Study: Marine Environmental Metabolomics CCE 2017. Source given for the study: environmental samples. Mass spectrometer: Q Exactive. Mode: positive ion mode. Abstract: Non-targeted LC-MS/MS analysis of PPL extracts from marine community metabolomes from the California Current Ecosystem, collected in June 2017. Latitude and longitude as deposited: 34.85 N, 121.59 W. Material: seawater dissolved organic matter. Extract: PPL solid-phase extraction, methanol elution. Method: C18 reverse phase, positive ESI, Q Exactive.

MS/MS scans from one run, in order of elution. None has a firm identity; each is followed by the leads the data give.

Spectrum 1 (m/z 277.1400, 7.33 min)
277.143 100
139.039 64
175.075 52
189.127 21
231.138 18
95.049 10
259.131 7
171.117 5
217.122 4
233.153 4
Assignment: By mass alone: 139.039 C7H7O3+, 95.049 C6H7O+.

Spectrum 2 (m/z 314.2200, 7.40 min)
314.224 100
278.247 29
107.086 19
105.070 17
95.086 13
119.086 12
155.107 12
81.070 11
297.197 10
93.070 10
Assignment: By mass alone: 119.086 C9H11+, 107.086 C8H11+, 105.070 C8H9+, 95.086 C7H11+, 93.070 C7H9+, 81.070 C6H9+.

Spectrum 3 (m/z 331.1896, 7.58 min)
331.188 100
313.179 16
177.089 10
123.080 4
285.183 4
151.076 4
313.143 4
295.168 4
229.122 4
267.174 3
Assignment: Precursor loses H2O to 313.179, 2 H2O to 295.168, CH2O2 to 285.183, CH2O2 + H2O to 267.174. By mass alone: 151.076 C9H11O2+, 123.080 C8H11O+.

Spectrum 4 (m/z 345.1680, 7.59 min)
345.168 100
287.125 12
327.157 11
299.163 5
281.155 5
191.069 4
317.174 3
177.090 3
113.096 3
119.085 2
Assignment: Tentative composition C20H25O5+.

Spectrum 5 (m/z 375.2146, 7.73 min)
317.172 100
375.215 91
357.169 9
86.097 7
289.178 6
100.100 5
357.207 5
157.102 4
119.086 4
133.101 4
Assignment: Tentative composition C20H32NaO5+. This scan alone may not settle the call.
Peak assignments: 119.086 = C9H11+; 157.102 = C12H13+; 289.178 = C16H26NaO3+ loss of C4H6O2; 317.172 = C17H26NaO4+ loss of C3H6O; 375.215 = C20H32NaO5+ precursor

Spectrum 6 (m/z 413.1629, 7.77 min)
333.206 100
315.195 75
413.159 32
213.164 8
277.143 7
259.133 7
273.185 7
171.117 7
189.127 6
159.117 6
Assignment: Likely formula C20H28O7S ([M+H]+, ion C20H29O7S+). This ion alone may not settle the call.
Peak assignments: 159.117 = C12H15+; 171.117 = C13H15+; 189.127 = C13H17O+; 213.164 = C16H21+; 259.133 = C16H19O3+; 273.185 = C18H25O2+; 277.143 = C16H21O4+; 315.195 = C20H27O3+ loss of H2O4S; 333.206 = C20H29O4+ loss of SO3; 413.159 = C20H29O7S+ precursor

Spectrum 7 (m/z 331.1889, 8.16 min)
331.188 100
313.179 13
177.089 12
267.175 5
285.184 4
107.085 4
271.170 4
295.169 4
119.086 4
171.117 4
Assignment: Precursor loses H2O to 313.179, 2 H2O to 295.169, CH2O2 to 285.184. By mass alone: 171.117 C13H15+, 119.086 C9H11+, 107.085 C8H11+.

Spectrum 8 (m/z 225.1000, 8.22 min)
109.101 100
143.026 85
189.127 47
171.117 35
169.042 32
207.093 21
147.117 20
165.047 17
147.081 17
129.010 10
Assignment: By mass alone: 109.101 C8H13+.

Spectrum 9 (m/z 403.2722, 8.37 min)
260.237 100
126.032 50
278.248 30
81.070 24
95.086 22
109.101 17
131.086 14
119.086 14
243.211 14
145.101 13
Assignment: Candidate ion formulas, none certain: C21H40ClN2O3+ (score 0.12, explains 100%). By mass alone: 131.086 C10H11+, 119.086 C9H11+, 109.101 C8H13+, 95.086 C7H11+, 81.070 C6H9+.

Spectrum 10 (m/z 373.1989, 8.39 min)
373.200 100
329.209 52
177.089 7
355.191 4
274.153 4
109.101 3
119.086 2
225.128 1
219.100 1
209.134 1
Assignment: Tentative composition C20H30NaO5+. This ion alone may not settle the call.
Peak assignments: 109.101 = C8H13+; 119.086 = C9H11+; 177.089 = C9H14NaO2+; 329.209 = C19H30NaO3+ loss of CO2; 373.200 = C20H30NaO5+ precursor

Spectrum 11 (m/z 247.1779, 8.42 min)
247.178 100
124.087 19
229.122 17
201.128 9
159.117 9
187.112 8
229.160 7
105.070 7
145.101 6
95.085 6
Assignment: Composition C13H24N2NaO+; not identified further. This ion alone may not settle the call.

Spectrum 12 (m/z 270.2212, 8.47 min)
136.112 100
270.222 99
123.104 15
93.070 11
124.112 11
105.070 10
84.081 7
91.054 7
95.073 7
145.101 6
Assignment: Likely formula C19H27N ([M+H]+, ion C19H28N+).
Peak assignments: 84.081 = C5H10N+; 91.054 = C7H7+; 93.070 = C7H9+; 105.070 = C8H9+; 124.112 = C8H14N+; 136.112 = C9H14N+; 270.222 = C19H28N+ precursor

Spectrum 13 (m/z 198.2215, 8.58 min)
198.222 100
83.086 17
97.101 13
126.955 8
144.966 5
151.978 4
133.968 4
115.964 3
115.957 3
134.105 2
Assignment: Composition C13H28N+; not identified further.

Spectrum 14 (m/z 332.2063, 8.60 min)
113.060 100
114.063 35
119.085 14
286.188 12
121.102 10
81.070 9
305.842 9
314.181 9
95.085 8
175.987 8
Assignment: By mass alone: 121.102 C9H13+, 119.085 C9H11+, 113.060 C6H9O2+, 95.085 C7H11+, 81.070 C6H9+.

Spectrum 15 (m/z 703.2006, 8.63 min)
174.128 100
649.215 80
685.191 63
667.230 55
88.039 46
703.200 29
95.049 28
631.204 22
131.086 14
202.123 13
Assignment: Precursor loses H2O to 685.191. By mass alone: 174.128 C12H16N+, 131.086 C10H11+, 95.049 C6H7O+, 88.039 C3H6NO2+.
